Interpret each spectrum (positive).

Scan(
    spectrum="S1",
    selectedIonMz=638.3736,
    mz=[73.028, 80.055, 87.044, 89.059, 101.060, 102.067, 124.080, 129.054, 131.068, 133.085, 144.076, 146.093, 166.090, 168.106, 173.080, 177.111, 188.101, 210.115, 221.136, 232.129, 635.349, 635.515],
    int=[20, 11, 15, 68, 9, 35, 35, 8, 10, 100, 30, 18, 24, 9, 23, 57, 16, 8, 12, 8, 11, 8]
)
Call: Low-mass fragments fit 89.059 C4H9O2+, 87.044 C4H7O2+, 73.028 C3H5O2+. Commonly read as 89.059 (polyethylene glycol unit), though other structures fit. No confident formula. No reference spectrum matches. It comes off at 3.5 min.

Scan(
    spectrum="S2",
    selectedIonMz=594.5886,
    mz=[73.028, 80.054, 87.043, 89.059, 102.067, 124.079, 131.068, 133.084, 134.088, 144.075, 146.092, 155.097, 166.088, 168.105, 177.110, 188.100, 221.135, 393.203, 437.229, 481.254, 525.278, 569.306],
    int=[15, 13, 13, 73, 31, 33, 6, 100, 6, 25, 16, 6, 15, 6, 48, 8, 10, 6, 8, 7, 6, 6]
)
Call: Low-mass fragments fit 146.092 C5H12N3O2+, 89.059 C4H9O2+, 87.043 C4H7O2+, 73.028 C3H5O2+. Commonly read as 89.059 (polyethylene glycol unit), though other structures fit. No confident formula. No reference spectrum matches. It comes off at 3.1 min.

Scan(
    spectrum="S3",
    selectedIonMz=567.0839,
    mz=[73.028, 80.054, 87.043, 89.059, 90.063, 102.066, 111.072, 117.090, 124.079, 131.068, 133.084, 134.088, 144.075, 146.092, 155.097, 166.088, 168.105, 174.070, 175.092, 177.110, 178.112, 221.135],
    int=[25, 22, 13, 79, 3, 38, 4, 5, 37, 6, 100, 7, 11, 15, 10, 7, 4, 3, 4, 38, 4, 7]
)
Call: Low-mass fragments fit 146.092 C5H12N3O2+, 89.059 C4H9O2+, 87.043 C4H7O2+, 73.028 C3H5O2+. Commonly read as 89.059 (polyethylene glycol unit), though other structures fit. No confident formula. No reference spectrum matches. It comes off at 3.1 min.

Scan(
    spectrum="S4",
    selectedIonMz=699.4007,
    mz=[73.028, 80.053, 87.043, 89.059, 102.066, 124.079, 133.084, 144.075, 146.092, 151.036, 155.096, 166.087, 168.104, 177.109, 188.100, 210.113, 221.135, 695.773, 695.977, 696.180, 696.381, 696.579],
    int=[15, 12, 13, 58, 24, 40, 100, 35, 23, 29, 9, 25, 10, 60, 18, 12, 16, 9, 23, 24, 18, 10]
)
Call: Low-mass fragments fit 166.087 C9H12NO2+, 89.059 C4H9O2+, 73.028 C3H5O2+. Commonly read as 89.059 (polyethylene glycol unit), though other structures fit. No confident formula. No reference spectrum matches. It comes off at 3.4 min.

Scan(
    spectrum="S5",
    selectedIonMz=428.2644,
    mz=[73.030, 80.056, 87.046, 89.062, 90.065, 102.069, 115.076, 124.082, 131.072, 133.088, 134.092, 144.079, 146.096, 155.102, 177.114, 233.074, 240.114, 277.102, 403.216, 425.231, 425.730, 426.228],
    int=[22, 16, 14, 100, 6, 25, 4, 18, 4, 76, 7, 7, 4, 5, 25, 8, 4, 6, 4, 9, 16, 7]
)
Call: Best ion formula, uncertain: C22H38NO7+. This spectrum alone may not be enough to confirm it. It comes off at 2.7 min.

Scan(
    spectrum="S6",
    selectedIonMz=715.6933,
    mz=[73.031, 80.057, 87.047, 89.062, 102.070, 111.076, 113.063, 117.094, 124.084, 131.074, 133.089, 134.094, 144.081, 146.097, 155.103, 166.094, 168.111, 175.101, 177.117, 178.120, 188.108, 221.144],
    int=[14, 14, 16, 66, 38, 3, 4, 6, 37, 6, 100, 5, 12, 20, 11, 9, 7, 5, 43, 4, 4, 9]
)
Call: Low-mass fragments fit 146.097 C10H12N+, 144.081 C10H10N+. No confident formula. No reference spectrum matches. It comes off at 3.2 min.

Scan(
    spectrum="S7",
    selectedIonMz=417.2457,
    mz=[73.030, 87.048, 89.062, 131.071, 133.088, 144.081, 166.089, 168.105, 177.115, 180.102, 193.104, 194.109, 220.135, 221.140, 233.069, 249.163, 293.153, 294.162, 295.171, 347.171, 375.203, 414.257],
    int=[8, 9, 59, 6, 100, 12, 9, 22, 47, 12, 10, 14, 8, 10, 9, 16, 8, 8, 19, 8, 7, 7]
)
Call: Low-mass fragments fit 144.081 C10H10N+, 131.071 C6H11O3+. No confident formula. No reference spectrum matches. It comes off at 2.7 min.

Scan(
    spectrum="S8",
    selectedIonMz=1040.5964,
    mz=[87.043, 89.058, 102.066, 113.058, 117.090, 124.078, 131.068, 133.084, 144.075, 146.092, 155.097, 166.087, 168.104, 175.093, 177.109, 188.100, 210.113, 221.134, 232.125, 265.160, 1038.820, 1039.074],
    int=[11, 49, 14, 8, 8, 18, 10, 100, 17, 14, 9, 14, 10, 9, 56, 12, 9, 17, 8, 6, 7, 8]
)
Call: Low-mass fragments fit 166.087 C9H12NO2+, 146.092 C5H12N3O2+, 102.066 C3H8N3O+, 87.043 C4H7O2+. No confident formula. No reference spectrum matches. It comes off at 3.3 min.

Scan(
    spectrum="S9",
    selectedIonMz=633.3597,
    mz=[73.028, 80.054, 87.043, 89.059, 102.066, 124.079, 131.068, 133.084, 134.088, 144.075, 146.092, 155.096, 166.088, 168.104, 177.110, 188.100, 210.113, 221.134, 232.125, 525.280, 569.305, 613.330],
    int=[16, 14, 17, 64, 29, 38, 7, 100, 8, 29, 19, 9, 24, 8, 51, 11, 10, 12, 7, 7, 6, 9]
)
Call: Low-mass fragments fit 102.066 C3H8N3O+, 87.043 C4H7O2+, 73.028 C3H5O2+. No confident formula. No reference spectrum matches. It comes off at 3.4 min.

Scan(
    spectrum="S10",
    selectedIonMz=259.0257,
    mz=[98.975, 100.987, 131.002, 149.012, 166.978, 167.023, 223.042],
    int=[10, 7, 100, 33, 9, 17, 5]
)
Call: Likely metal adduct ion. It comes off at 0.8 min.

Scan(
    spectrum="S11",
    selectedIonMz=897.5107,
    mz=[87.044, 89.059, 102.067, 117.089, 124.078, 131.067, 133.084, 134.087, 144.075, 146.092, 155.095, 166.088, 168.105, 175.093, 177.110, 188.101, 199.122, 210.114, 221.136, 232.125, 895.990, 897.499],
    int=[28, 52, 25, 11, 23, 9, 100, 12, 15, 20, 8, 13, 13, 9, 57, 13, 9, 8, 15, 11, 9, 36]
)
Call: Low-mass fragments fit 146.092 C5H12N3O2+, 89.059 C4H9O2+, 87.044 C4H7O2+. Commonly read as 89.059 (polyethylene glycol unit), though other structures fit. No confident formula. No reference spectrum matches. It comes off at 3.4 min.

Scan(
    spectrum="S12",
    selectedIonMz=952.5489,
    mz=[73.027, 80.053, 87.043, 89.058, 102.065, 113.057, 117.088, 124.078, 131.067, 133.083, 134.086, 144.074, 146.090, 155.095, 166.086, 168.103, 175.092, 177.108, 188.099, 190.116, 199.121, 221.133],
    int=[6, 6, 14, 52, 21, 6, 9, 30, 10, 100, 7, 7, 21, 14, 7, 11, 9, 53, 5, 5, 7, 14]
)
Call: Best ion formula, uncertain: C52H83KNO12+. Another ion of the same compound would help confirm this. Much of the strong signal is not assigned to this ion. It comes off at 3.3 min.

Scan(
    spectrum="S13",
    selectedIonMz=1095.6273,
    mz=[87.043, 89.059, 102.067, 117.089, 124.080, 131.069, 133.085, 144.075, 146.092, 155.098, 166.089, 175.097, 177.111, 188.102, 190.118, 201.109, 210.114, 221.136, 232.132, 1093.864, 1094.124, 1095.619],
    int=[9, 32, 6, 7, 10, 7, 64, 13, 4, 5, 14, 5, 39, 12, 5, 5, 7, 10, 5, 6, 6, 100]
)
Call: Low-mass fragments fit 146.092 C5H12N3O2+, 89.059 C4H9O2+, 87.043 C4H7O2+. Commonly read as 89.059 (polyethylene glycol unit), though other structures fit. No confident formula. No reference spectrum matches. It comes off at 3.4 min.

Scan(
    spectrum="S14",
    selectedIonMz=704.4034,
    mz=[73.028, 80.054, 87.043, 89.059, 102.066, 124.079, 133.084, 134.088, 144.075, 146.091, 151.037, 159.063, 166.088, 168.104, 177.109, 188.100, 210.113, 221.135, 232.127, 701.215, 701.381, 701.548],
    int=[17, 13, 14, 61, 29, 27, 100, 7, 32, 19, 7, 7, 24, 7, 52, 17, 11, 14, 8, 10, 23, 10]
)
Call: Low-mass fragments fit 102.066 C3H8N3O+, 89.059 C4H9O2+, 87.043 C4H7O2+, 73.028 C3H5O2+. Commonly read as 89.059 (polyethylene glycol unit), though other structures fit. No confident formula. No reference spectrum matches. It comes off at 3.4 min.

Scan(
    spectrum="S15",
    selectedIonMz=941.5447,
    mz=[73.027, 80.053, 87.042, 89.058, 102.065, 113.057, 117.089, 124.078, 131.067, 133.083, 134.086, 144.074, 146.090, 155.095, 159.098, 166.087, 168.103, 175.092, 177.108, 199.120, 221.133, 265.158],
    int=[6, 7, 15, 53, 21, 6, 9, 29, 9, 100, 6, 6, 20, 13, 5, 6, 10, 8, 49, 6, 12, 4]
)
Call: Low-mass fragments fit 168.103 C9H14NO2+, 102.065 C3H8N3O+. No confident formula. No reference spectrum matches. It comes off at 3.3 min.

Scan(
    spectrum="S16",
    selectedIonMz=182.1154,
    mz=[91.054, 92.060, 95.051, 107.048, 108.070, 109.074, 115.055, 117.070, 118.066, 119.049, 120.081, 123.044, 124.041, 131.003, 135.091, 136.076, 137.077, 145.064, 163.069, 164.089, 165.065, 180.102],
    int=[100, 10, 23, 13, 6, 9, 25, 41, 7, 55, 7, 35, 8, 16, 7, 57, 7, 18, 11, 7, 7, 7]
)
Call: Ion formula C8H17NNaO2+; adduct and structure open. Another ion of the same compound would help confirm this. Much of the strong signal is not assigned to this ion. It comes off at 0.2 min.

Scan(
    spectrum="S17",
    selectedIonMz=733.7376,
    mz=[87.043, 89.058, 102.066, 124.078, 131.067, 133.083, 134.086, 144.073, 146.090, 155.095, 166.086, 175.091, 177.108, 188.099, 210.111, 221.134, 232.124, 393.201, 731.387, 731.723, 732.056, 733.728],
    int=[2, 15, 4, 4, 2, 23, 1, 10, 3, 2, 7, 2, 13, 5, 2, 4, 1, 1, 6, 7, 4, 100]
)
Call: Low-mass fragments fit 102.066 C3H8N3O+. No confident formula. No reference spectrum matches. It comes off at 3.1 min.

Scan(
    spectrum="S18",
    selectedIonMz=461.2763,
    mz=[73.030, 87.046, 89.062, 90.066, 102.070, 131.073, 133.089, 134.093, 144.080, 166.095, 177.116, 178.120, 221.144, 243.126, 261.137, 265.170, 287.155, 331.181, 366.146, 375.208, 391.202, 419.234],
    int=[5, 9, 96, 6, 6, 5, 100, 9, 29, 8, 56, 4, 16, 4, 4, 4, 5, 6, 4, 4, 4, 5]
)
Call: Best ion formula, uncertain: C24H37N4O5+. Another ion of the same compound would help confirm this. It comes off at 2.8 min.

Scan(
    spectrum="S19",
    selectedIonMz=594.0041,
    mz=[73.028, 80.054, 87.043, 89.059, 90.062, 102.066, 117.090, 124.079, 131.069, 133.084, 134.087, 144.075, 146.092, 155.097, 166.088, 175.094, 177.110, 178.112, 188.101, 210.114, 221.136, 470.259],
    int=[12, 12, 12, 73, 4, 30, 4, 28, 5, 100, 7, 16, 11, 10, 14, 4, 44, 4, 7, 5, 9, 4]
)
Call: Low-mass fragments fit 146.092 C5H12N3O2+, 87.043 C4H7O2+, 73.028 C3H5O2+. No confident formula. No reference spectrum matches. It comes off at 3.0 min.

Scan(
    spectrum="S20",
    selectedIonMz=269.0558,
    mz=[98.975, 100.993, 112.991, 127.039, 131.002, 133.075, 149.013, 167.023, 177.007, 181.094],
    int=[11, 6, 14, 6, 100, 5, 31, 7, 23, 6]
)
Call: Likely metal adduct ion. It comes off at 0.5 min.

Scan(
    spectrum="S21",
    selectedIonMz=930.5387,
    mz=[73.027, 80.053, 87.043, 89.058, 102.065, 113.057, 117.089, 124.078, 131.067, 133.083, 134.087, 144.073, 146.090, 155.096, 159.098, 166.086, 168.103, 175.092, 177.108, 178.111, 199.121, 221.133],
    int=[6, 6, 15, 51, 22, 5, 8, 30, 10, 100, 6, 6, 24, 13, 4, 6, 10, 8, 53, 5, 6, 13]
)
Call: Low-mass fragments fit 168.103 C9H14NO2+, 102.065 C3H8N3O+. No confident formula. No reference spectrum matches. It comes off at 3.3 min.

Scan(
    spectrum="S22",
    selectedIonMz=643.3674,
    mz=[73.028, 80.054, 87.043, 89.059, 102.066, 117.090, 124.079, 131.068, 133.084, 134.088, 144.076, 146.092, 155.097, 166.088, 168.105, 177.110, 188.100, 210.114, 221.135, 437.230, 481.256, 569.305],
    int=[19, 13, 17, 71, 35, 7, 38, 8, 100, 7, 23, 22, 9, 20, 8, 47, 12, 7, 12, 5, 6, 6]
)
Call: Low-mass fragments fit 146.092 C5H12N3O2+, 89.059 C4H9O2+, 87.043 C4H7O2+, 73.028 C3H5O2+. Commonly read as 89.059 (polyethylene glycol unit), though other structures fit. No confident formula. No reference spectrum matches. It comes off at 3.4 min.
